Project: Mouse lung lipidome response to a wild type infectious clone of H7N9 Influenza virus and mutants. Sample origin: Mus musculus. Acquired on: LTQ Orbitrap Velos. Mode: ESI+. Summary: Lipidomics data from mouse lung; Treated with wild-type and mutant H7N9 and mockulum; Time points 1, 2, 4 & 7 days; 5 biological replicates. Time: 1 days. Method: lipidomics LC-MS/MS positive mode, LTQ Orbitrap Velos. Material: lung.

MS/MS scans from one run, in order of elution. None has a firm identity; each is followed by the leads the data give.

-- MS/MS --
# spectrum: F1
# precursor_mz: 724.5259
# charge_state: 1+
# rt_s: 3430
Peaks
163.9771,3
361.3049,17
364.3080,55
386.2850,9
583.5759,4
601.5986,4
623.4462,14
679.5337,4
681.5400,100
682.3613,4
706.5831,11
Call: Best ion formula, uncertain: C41H75NO7P+. This scan alone may not settle the call. Some main peaks are unassigned, so the spectrum may be mixed.

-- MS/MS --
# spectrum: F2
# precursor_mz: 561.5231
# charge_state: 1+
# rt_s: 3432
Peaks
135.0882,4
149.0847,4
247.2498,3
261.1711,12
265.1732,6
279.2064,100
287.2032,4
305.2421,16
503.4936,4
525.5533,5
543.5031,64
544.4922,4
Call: Best ion formula, uncertain: C37H69O3+. This scan alone may not settle the call. Some main peaks are unassigned, so the spectrum may be mixed.

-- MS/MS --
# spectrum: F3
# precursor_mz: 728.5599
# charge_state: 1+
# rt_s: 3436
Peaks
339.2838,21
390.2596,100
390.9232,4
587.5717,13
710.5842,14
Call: The ion is C41H79NO7P+. This scan alone may not settle the call.

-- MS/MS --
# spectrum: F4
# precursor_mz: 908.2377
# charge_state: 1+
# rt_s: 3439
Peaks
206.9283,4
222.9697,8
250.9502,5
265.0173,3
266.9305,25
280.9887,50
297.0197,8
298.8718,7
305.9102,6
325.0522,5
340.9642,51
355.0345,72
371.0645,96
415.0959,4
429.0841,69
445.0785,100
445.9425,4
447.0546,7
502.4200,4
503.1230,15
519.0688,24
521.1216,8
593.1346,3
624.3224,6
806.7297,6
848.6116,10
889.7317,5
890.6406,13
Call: Likely siloxane background ion. This scan alone may not settle the call. Estimated probability 0.93.

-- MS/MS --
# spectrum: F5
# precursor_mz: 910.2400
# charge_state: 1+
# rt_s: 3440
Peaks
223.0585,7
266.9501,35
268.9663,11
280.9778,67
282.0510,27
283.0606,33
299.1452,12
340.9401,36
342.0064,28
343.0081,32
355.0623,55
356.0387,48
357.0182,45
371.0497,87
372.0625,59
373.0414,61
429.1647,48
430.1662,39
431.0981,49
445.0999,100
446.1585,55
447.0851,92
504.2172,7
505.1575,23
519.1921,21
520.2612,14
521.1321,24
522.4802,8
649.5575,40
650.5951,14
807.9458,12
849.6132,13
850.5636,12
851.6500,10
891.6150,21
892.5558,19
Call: Likely siloxane background ion. This scan alone may not settle the call. Estimated probability 0.93.

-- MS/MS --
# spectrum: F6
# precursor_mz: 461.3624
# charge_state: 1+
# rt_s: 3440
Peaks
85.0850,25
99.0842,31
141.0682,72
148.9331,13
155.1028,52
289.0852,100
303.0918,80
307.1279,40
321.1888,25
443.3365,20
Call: Best ion formula, uncertain: C29H49O4+. This scan alone may not settle the call. Some main peaks are unassigned, so the spectrum may be mixed.

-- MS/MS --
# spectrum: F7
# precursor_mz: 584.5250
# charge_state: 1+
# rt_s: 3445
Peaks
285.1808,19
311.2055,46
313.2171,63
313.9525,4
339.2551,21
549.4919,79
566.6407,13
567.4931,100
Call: Best ion formula, uncertain: C35H70NO5+. This scan alone may not settle the call.

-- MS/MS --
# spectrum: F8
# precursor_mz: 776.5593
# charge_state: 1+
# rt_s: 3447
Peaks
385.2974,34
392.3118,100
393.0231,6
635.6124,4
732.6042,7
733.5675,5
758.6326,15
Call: The ion is C45H79NO7P+. This scan alone may not settle the call.

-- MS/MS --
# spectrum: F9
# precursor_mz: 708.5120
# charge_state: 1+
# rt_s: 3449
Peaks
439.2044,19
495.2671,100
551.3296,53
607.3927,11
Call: Ranked ion formulas (unconfirmed): C44H71NO4P+ (score 0.16, explains 100%).

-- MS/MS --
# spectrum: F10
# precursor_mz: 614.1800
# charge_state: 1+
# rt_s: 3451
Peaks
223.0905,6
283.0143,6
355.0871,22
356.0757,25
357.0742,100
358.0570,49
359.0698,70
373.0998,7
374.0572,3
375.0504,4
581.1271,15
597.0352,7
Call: Ranked ion formulas (unconfirmed): C29H32N3O10S+ (score 0.09, explains 88%).

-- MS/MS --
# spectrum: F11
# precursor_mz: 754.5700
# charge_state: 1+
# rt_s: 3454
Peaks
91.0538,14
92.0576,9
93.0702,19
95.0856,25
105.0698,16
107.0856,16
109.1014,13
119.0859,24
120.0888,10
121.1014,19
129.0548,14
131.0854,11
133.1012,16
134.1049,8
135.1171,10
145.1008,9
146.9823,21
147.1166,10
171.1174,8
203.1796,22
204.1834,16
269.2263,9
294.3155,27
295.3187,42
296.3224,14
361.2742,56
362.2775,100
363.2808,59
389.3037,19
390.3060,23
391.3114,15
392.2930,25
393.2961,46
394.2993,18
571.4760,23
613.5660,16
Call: Small ions: 171.1174 C13H15+, 147.1166 C11H15+, 145.1008 C11H13+, 135.1171 C10H15+, 133.1012 C10H13+, 131.0854 C10H11+, 129.0548 C6H9O3+, 121.1014 C9H13+, 119.0859 C9H11+, 109.1014 C8H13+, 107.0856 C8H11+, 105.0698 C8H9+, 95.0856 C7H11+, 93.0702 C7H9+, 91.0538 C7H7+.

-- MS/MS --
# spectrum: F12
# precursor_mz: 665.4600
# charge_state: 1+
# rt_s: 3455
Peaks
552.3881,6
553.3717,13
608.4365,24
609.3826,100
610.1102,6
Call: Best ion formula, uncertain: C42H64O4P+. What was isolated is the M+2 isotope of that ion.

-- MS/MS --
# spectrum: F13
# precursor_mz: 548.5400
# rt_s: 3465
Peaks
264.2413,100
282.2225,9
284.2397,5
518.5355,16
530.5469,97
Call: The ion is C36H70NO2+. This scan alone may not settle the call. Some main peaks are unassigned, so the spectrum may be mixed.

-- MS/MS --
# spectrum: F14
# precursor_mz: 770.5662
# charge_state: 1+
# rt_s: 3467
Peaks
93.0702,4 <C7H9+>
95.0859,7 <C7H11+>
97.1015,4
107.0859,3
109.1015,6 <C8H13+>
121.1015,4
123.1171,4
146.9821,7
184.0735,100 <C5H15NO4P+>
332.2955,3
341.3056,20 <C21H41O3+>
587.5039,4
629.5508,65 <C41H73O4+ (C2H8NO4P lost)>
Call: Best ion formula, uncertain: C43H81NO8P+. Likely class: Glycerophospholipids. This scan alone may not settle the call. Estimated probability 0.89.

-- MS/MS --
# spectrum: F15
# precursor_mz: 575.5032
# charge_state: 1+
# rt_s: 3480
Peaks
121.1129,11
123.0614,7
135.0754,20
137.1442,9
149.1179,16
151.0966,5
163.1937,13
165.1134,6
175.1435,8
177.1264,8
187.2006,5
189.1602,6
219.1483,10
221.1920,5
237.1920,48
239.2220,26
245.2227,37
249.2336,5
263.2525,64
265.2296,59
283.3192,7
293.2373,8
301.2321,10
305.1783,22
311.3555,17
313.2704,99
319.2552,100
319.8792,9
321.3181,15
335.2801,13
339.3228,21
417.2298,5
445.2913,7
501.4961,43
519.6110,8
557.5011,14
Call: Best ion formula, uncertain: C37H67O4+. Some main peaks are unassigned, so the spectrum may be mixed.

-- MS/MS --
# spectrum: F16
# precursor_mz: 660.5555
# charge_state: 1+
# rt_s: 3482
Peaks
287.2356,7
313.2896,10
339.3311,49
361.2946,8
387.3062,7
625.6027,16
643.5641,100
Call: Best ion formula, uncertain: C41H74NO5+. Some main peaks are unassigned, so the spectrum may be mixed.
